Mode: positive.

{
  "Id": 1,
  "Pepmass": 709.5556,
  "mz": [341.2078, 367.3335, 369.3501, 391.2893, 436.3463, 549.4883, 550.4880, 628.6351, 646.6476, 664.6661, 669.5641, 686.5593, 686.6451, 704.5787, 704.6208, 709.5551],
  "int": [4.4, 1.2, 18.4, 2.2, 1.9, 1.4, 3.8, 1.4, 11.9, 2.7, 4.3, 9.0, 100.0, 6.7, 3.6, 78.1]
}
Ion formula probably C47H74NaO3+. This ion alone may not settle the call. Some main peaks are unassigned, so the spectrum may be mixed. Retention time: 9.0 min.

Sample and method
Run type: pooled QC
Method: QTOF positive mode
Title: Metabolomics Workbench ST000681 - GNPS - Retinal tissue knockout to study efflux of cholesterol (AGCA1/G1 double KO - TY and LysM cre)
